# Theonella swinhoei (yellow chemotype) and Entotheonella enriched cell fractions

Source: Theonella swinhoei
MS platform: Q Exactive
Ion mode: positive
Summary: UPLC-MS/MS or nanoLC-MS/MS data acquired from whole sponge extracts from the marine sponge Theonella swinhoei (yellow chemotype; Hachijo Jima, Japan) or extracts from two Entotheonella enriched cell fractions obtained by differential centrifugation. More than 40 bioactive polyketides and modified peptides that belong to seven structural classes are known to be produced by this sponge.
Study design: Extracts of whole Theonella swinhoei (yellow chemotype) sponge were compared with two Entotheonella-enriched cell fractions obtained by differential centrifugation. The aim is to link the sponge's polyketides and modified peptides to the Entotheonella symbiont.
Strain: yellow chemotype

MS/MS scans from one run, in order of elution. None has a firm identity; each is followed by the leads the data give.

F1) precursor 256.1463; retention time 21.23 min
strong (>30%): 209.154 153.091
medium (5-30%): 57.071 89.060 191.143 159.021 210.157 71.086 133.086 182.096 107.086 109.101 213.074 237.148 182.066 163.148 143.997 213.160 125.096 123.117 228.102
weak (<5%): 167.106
Low-mass fragments fit 163.148 C12H19+, 123.117 C9H15+, 109.101 C8H13+, 107.086 C8H11+, 71.086 C5H11+, 57.071 C4H9+. Formula: undetermined. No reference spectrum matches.

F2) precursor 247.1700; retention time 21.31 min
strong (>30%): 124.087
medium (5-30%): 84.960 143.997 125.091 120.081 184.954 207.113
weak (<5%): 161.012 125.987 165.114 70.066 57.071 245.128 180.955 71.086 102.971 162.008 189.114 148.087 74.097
Possibly a dimer of the ion at 124.087. Formula: undetermined. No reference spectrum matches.

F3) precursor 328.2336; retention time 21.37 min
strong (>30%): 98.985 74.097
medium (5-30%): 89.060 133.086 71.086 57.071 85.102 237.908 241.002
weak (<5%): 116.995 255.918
Best ion formula, uncertain: C14H34NO7+. Estimated probability 0.64.
Assigned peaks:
57.071 = C4H9+
71.086 = C5H11+
85.102 = C6H13+
89.060 = C4H9O2+

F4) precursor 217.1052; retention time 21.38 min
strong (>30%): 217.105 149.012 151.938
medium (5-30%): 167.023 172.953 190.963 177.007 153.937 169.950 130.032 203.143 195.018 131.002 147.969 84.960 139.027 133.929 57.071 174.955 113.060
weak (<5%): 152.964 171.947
Low-mass fragments fit 57.071 C4H9+. Formula: undetermined. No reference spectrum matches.

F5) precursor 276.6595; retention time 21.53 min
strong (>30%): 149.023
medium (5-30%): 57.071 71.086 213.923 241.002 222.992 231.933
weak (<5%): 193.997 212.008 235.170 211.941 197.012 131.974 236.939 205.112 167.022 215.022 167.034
Low-mass fragments fit 71.086 C5H11+, 57.071 C4H9+. Formula: undetermined. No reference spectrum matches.

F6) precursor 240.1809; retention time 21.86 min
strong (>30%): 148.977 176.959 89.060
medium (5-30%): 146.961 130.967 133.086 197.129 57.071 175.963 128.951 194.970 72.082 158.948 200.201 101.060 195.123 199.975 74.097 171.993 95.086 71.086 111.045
Best ion formula, uncertain: C10H26NO5+. This spectrum alone may not be enough to confirm it. Some main peaks are unassigned, so the spectrum may be mixed.

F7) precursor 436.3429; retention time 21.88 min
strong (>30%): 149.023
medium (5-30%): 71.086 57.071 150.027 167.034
C26H46NO4+; most likely C26H42O4 as [M+NH4]+. No structure assigned. Likely class: Benzene and substituted derivatives. Estimated probability 0.92.
Candidates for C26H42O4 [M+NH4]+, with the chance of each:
0.11 Dinonyl phthalate, CCCCCCCCCOC(=O)c1ccccc1C(=O)OCCCCCCCCC
0.05 Octyl decyl phthalate, CCCCCCCCCCOC(=O)c1ccccc1C(=O)OCCCCCCCC
0.04 1-O-heptyl 2-O-undecyl benzene-1,2-dicarboxylate, CCCCCCCCCCCOC(=O)c1ccccc1C(=O)OCCCCCCC
0.03 bis(2-ethylheptyl) benzene-1,2-dicarboxylate, CCCCCC(CC)COC(=O)c1ccccc1C(=O)OCC(CC)CCCCC
0.77 none of these
Assigned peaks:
57.071 = C4H9+
71.086 = C5H11+
149.023 = C8H5O3+
167.034 = C8H7O4+

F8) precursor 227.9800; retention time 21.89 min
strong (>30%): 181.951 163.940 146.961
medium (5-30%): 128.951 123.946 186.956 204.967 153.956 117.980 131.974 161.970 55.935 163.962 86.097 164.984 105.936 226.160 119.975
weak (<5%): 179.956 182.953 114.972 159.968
Reads as inorganic or metal-containing ion. Estimated probability 0.80.
